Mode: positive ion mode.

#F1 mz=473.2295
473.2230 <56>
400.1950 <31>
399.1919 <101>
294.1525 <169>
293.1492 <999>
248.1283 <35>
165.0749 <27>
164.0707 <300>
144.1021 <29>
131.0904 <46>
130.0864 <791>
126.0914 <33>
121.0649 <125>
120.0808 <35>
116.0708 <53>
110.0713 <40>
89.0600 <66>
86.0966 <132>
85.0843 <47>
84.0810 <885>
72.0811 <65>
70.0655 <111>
Low-mass fragments fit 116.0708 C5H10NO2+, 89.0600 C4H9O2+, 86.0966 C5H12N+, 84.0810 C5H10N+, 72.0811 C4H10N+, 70.0655 C4H8N+. Possible markers: 84.0810 (lysine or pipecolate immonium). Elutes at 156 s.

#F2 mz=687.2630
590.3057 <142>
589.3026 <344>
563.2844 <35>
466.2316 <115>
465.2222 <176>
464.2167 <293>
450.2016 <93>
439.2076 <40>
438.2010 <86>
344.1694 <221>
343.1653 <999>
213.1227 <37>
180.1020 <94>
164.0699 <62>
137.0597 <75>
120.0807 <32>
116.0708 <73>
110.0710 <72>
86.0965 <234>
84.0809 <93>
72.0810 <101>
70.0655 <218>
Tentative composition C34H40N4NaO10+. Another ion of the same compound would help confirm this. (p = 0.70). Elutes at 159 s.
Peak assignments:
  70.0655 C4H8N+
  72.0810 C4H10N+
  84.0809 C5H10N+
  86.0965 C5H12N+
  110.0710 C5H8N3+
  116.0708 C5H10NO2+
  137.0597 C8H9O2+
  164.0699 C9H10NO2+
  180.1020 C10H14NO2+

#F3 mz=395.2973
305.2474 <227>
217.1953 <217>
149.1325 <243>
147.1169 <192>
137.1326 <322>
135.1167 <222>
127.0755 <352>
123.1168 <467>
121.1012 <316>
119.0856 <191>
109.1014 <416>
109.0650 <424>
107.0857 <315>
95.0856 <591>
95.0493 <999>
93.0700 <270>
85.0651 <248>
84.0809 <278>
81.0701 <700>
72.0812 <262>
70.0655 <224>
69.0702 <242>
Low-mass fragments fit 149.1325 C11H17+, 147.1169 C11H15+, 137.1326 C10H17+, 135.1167 C10H15+, 123.1168 C9H15+, 119.0856 C9H11+, 109.1014 C8H13+, 107.0857 C8H11+, 95.0856 C7H11+, 93.0700 C7H9+, 84.0809 C5H10N+, 81.0701 C6H9+, 72.0812 C4H10N+, 70.0655 C4H8N+, 69.0702 C5H9+. Possible markers: 84.0809 (lysine or pipecolate immonium), 70.0655 (proline immonium). Elutes at 161 s.

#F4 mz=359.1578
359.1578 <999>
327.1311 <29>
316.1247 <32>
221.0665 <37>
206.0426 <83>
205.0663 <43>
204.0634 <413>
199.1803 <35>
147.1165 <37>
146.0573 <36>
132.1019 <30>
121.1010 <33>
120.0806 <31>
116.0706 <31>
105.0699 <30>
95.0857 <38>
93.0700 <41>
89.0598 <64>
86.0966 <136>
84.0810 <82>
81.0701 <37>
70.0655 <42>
Likely formula C17H24N2O5 ([M+Na]+, ion C17H24N2NaO5+). A better scan would help confirm this. (p = 0.71). Elutes at 157 s.
Peak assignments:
  70.0655 C4H8N+
  81.0701 C6H9+
  84.0810 C5H10N+
  86.0966 C5H12N+
  93.0700 C7H9+
  95.0857 C7H11+
  105.0699 C8H9+
  116.0706 C5H10NO2+
  120.0806 C8H10N+
  132.1019 C6H14NO2+
  146.0573 C7H9NNaO+
  147.1165 C11H15+
  204.0634 C9H11NNaO3+
  206.0426 C8H9NNaO4+
  327.1311 C16H20N2NaO4+
  359.1578 precursor

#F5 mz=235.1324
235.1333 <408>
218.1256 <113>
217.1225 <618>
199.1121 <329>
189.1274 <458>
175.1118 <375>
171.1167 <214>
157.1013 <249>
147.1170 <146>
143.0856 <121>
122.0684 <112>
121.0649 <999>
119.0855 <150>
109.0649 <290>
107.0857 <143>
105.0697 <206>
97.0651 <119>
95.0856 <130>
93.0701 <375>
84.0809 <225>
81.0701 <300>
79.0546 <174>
Losses from the precursor: H2O to 217.1225, 2 H2O to 199.1121, CH2O2 to 189.1274, C2H4O2 to 175.1118. Low-mass fragments fit 171.1167 C13H15+, 157.1013 C12H13+, 147.1170 C11H15+, 143.0856 C11H11+, 119.0855 C9H11+, 107.0857 C8H11+, 105.0697 C8H9+, 95.0856 C7H11+, 93.0701 C7H9+, 84.0809 C5H10N+, 81.0701 C6H9+, 79.0546 C6H7+. Possible markers: 84.0809 (lysine or pipecolate immonium). Elutes at 160 s.

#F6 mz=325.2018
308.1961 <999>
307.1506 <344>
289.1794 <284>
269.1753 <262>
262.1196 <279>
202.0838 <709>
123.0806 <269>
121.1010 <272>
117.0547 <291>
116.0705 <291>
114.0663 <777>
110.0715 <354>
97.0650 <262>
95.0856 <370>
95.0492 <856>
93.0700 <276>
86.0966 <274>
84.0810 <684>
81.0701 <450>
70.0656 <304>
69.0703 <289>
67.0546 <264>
Losses from the precursor: 2 H2O to 289.1794. Low-mass fragments fit 117.0547 C5H9O3+, 116.0705 C5H10NO2+, 95.0856 C7H11+, 93.0700 C7H9+, 86.0966 C5H12N+, 84.0810 C5H10N+, 81.0701 C6H9+, 70.0656 C4H8N+, 69.0703 C5H9+, 67.0546 C5H7+. Possible markers: 86.0966 (leucine or isoleucine immonium), 84.0810 (lysine or pipecolate immonium), 70.0656 (proline immonium). Elutes at 158 s.

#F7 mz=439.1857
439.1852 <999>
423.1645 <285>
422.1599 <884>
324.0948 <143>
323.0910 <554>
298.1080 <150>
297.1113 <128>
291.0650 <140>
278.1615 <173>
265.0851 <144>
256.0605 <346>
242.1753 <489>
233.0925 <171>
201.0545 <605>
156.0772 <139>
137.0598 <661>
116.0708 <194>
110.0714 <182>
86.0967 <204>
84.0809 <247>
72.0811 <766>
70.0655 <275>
Likely formula C24H26N2O6 ([M+H]+, ion C24H27N2O6+). A better scan would help confirm this. (p = 0.79). Elutes at 156 s.
Peak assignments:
  70.0655 C4H8N+
  72.0811 C4H10N+
  84.0809 C5H10N+
  86.0967 C5H12N+
  116.0708 C5H10NO2+
  137.0598 C8H9O2+
  201.0545 C12H9O3+
  233.0925 C12H13N2O3+
  256.0605 C14H10NO4+
  265.0851 C17H13O3+
  291.0650 C18H11O4+
  297.1113 C18H17O4+
  298.1080 C17H16NO4+
  323.0910 C19H15O5+
  422.1599 C24H24NO6+
  439.1852 precursor

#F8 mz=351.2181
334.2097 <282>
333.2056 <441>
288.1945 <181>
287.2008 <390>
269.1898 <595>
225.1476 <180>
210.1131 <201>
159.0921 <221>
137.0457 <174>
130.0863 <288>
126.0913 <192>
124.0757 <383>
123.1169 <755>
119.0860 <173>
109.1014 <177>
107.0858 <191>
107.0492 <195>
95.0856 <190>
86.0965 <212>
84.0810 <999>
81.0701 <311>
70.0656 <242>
Tentative formulas, best first: C21H27N4O+ (score 0.59, explains 82%). Top candidate: [M+H]+ of C21H26N4O. Under C21H27N4O+: fragments: 333.2056 C21H25N4+, 269.1898 C19H25O+, 159.0921 C10H11N2+, 137.0457 C5H5N4O+, 126.0913 C7H12NO+, 124.0757 C7H10NO+, 123.1169 C9H15+, 119.0860 C9H11+, 109.1014 C8H13+, 107.0858 C8H11+, 107.0492 C7H7O+, 95.0856 C7H11+, 86.0965 C5H12N+, 84.0810 C5H10N+, 81.0701 C6H9+, 70.0656 C4H8N+. Elutes at 157 s.

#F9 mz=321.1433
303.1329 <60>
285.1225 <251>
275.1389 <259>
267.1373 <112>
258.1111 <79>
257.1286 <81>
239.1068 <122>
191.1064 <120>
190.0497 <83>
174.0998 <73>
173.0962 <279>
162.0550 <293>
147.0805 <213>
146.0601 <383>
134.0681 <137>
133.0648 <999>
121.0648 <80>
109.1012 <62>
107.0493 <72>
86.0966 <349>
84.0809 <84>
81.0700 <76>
Tentative composition C16H21N2O5+. (p = 0.78). Elutes at 159 s.
Peak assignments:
  81.0700 C6H9+
  84.0809 C5H10N+
  86.0966 C5H12N+
  107.0493 C7H7O+
  109.1012 C8H13+
  121.0648 C8H9O+
  133.0648 C9H9O+
  146.0601 C9H8NO+
  147.0805 C10H11O+
  162.0550 C9H8NO2+
  173.0962 C12H13O+
  190.0497 C10H8NO3+
  191.1064 C12H15O2+
  257.1286 C15H17N2O2+
  258.1111 C15H16NO3+
  275.1389 C15H19N2O3+
  285.1225 C16H17N2O3+
  303.1329 C16H19N2O4+

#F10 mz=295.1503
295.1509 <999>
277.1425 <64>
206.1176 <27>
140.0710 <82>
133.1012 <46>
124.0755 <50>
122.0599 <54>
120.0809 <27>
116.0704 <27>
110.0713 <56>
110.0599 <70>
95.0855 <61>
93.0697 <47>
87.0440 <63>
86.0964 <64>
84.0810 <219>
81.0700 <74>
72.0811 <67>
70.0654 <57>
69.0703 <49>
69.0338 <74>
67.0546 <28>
Tentative formulas, best first: C11H23N2O7+ (score 0.63, explains 87%). Top candidate: [M+H]+ of C11H22N2O7. Under C11H23N2O7+: peaks explained: 140.0710 C7H10NO2+, 124.0755 C7H10NO+, 122.0599 C7H8NO+, 120.0809 C8H10N+, 116.0704 C5H10NO2+, 110.0599 C6H8NO+, 95.0855 C7H11+, 93.0697 C7H9+, 87.0440 C4H7O2+, 86.0964 C5H12N+, 84.0810 C5H10N+, 81.0700 C6H9+, 72.0811 C4H10N+, 70.0654 C4H8N+, 69.0703 C5H9+, 69.0338 C4H5O+, 67.0546 C5H7+. Elutes at 155 s.

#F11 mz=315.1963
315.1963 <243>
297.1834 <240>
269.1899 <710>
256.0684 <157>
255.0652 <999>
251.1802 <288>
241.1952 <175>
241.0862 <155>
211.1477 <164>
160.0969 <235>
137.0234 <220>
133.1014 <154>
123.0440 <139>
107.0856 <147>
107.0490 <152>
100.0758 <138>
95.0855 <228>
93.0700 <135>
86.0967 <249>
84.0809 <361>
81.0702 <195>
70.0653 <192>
Losses from the precursor: CH2O2 to 269.1899, CH2O2 + H2O to 251.1802, C2H2O3 to 241.1952. Low-mass fragments fit 107.0856 C8H11+, 95.0855 C7H11+, 93.0700 C7H9+, 86.0967 C5H12N+, 84.0809 C5H10N+, 81.0702 C6H9+, 70.0653 C4H8N+. Possible markers: 86.0967 (leucine or isoleucine immonium), 84.0809 (lysine or pipecolate immonium), 70.0653 (proline immonium). Elutes at 161 s.

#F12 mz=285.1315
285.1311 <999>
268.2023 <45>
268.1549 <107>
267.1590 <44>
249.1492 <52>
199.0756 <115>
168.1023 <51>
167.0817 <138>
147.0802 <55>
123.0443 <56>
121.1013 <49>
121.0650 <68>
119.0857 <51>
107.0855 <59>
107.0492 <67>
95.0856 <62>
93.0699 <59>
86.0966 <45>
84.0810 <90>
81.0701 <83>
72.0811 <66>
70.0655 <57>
Low-mass fragments fit 119.0857 C9H11+, 107.0855 C8H11+, 95.0856 C7H11+, 93.0699 C7H9+, 86.0966 C5H12N+, 84.0810 C5H10N+, 81.0701 C6H9+, 72.0811 C4H10N+, 70.0655 C4H8N+. Possible markers: 86.0966 (leucine or isoleucine immonium), 84.0810 (lysine or pipecolate immonium), 70.0655 (proline immonium). Elutes at 155 s.

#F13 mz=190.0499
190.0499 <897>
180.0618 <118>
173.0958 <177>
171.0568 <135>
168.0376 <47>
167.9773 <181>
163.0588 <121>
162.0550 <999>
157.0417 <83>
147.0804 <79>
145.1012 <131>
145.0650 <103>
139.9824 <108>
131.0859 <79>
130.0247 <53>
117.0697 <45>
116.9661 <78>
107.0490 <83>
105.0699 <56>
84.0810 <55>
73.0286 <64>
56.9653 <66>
Ion formula C10H8NO3+; adduct and structure open. A better scan would help confirm this. Elutes at 159 s.

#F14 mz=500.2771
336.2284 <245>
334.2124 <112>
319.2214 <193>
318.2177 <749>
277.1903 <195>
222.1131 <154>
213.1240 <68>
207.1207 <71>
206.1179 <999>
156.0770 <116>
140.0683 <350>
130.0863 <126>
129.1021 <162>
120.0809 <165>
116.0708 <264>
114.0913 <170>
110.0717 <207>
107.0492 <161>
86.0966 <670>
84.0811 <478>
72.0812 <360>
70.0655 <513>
Tentative composition C27H38N3O6+. (p = 0.51). Elutes at 156 s.
Peak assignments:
  70.0655 C4H8N+
  72.0812 C4H10N+
  84.0811 C5H10N+
  86.0966 C5H12N+
  107.0492 C7H7O+
  110.0717 C5H8N3+
  114.0913 C6H12NO+
  116.0708 C5H10NO2+
  120.0809 C8H10N+
  129.1021 C6H13N2O+
  130.0863 C6H12NO2+
  156.0770 C6H10N3O2+
  206.1179 C12H16NO2+
  213.1240 C10H17N2O3+
  222.1131 C12H16NO3+
  277.1903 C16H25N2O2+
  318.2177 C18H28N3O2+
  334.2124 C18H28N3O3+
  336.2284 C18H30N3O3+
Ranked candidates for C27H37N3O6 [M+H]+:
  CC(=O)NCCCCN(CCCNC(=O)CCc1ccc(O)cc1)C(=O)CCc1ccc(O)c(O)c1 (in silico), p=12%
  something else, p=88%

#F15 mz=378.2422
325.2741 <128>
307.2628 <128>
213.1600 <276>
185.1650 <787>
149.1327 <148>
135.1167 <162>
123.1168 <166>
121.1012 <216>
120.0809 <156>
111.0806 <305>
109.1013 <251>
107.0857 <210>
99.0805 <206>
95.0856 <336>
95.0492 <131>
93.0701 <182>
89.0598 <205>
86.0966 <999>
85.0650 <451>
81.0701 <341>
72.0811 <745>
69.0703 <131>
[M+H]+ of C20H31N3O4; a weak lead is Val-Ile-Phe, CCC(C)C(NC(=O)C(N)C(C)C)C(=O)NC(Cc1ccccc1)C(=O)O or something close to it. (p = 0.52). Elutes at 156 s.
Peak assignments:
  69.0703 C5H9+
  72.0811 C4H10N+
  81.0701 C6H9+
  85.0650 C5H9O+
  86.0966 C5H12N+
  93.0701 C7H9+
  95.0492 C6H7O+
  95.0856 C7H11+
  99.0805 C6H11O+
  107.0857 C8H11+
  109.1013 C8H13+
  111.0806 C7H11O+
  120.0809 C8H10N+
  123.1168 C9H15+
  135.1167 C10H15+
  149.1327 C11H17+
  185.1650 C10H21N2O+
  213.1600 C11H21N2O2+

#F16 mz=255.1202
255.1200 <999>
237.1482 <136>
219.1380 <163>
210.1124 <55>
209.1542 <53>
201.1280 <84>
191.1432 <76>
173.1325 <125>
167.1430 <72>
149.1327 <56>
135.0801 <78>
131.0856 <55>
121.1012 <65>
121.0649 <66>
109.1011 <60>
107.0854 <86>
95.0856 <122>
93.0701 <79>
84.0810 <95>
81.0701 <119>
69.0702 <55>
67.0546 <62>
Low-mass fragments fit 131.0856 C10H11+, 109.1011 C8H13+, 95.0856 C7H11+, 93.0701 C7H9+, 84.0810 C5H10N+, 81.0701 C6H9+, 69.0702 C5H9+, 67.0546 C5H7+. Possible markers: 84.0810 (lysine or pipecolate immonium). Elutes at 159 s.

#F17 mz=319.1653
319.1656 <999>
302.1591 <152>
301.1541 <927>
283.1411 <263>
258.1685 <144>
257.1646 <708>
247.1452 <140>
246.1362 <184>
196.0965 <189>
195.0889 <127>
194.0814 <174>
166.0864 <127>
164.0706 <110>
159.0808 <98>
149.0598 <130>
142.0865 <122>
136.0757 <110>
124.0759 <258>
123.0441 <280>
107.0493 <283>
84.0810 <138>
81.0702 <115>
Likely formula C17H22N2O4 ([M+H]+, ion C17H23N2O4+). A better scan would help confirm this. (p = 0.74). Elutes at 154 s.
Peak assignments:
  81.0702 C6H9+
  84.0810 C5H10N+
  107.0493 C7H7O+
  123.0441 C7H7O2+
  124.0759 C7H10NO+
  136.0757 C8H10NO+
  142.0865 C7H12NO2+
  149.0598 C9H9O2+
  159.0808 C11H11O+
  164.0706 C9H10NO2+
  166.0864 C9H12NO2+
  194.0814 C10H12NO3+
  195.0889 C10H13NO3+•
  196.0965 C10H14NO3+
  246.1362 C14H18N2O2+•
  247.1452 C14H19N2O2+
  257.1646 C16H21N2O+
  301.1541 C17H21N2O3+
  319.1656 precursor
Ranked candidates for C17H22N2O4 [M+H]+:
  CCc1c(Cc2[nH]c(C(=O)O)c(C)c2CC)[nH]c(C(=O)O)c1C, p=23%
  CN1C(=O)COCC1C(O)c1ccc(NC(=O)C2CCC2)cc1, p=3%
  something else, p=74%

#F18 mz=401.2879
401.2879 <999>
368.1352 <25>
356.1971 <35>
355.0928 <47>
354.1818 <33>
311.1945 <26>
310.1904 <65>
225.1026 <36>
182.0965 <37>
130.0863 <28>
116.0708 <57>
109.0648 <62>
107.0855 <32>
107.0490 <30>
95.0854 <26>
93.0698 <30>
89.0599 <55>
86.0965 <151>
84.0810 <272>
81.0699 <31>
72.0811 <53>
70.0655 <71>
Low-mass fragments fit 116.0708 C5H10NO2+, 107.0855 C8H11+, 95.0854 C7H11+, 93.0698 C7H9+, 89.0599 C4H9O2+, 86.0965 C5H12N+, 84.0810 C5H10N+, 81.0699 C6H9+, 72.0811 C4H10N+, 70.0655 C4H8N+. Possible markers: 89.0599 (polyethylene glycol unit), 86.0965 (leucine or isoleucine immonium), 84.0810 (lysine or pipecolate immonium). Elutes at 160 s.

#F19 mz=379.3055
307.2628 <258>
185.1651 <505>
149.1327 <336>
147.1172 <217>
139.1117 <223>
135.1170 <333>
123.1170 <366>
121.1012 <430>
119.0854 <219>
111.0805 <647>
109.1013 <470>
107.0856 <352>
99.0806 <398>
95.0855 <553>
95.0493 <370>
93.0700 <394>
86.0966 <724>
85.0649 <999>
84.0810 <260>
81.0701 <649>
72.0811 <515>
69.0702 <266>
Low-mass fragments fit 149.1327 C11H17+, 147.1172 C11H15+, 135.1170 C10H15+, 123.1170 C9H15+, 119.0854 C9H11+, 109.1013 C8H13+, 107.0856 C8H11+, 95.0855 C7H11+, 93.0700 C7H9+, 86.0966 C5H12N+, 84.0810 C5H10N+, 81.0701 C6H9+, 72.0811 C4H10N+, 69.0702 C5H9+. Possible markers: 86.0966 (leucine or isoleucine immonium), 84.0810 (lysine or pipecolate immonium). Tentative formulas, best first: C21H39N4O2+ (score 0.17, explains 100%). Elutes at 158 s.

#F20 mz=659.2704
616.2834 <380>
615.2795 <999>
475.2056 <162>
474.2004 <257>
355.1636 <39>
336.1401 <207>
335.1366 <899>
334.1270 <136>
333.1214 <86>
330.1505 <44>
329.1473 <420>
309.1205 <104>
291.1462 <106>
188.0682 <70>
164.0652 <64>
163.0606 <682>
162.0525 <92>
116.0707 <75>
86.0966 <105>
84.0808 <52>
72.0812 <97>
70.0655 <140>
Tentative composition C33H40N4NaO9+. Another ion of the same compound would help confirm this. (p = 0.58). Elutes at 155 s.
Peak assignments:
  70.0655 C4H8N+
  72.0812 C4H10N+
  84.0808 C5H10N+
  86.0966 C5H12N+
  116.0707 C5H10NO2+
  162.0525 C7H9NNaO2+
  188.0682 C9H11NNaO2+
  615.2795 C32H40N4NaO7+

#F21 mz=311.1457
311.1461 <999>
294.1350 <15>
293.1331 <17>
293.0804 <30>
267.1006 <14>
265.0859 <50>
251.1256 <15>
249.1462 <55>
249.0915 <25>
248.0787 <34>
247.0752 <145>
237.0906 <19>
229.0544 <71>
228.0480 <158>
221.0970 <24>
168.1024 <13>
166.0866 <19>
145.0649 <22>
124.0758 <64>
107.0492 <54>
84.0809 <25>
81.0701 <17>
Low-mass fragments fit 84.0809 C5H10N+, 81.0701 C6H9+. Possible markers: 84.0809 (lysine or pipecolate immonium). Elutes at 160 s.

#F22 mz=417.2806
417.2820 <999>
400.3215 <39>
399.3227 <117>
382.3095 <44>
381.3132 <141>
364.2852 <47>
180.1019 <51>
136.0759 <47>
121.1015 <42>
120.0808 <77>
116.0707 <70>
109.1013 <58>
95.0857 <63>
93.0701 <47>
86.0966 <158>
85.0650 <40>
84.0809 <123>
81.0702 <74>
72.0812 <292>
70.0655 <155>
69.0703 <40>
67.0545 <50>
Low-mass fragments fit 120.0808 C8H10N+, 116.0707 C5H10NO2+, 109.1013 C8H13+, 95.0857 C7H11+, 93.0701 C7H9+, 86.0966 C5H12N+, 84.0809 C5H10N+, 81.0702 C6H9+, 72.0812 C4H10N+, 70.0655 C4H8N+, 69.0703 C5H9+, 67.0545 C5H7+. Possible markers: 120.0808 (phenylalanine immonium), 86.0966 (leucine or isoleucine immonium), 84.0809 (lysine or pipecolate immonium). Elutes at 158 s.

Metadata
Organism or sample type: Mus musculus
MS platform: Q Exactive
Study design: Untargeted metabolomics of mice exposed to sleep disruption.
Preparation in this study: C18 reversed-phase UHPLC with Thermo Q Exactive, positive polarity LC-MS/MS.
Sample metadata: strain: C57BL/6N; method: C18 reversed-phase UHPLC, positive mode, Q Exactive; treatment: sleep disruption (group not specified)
Dataset: ONR MouseStudy
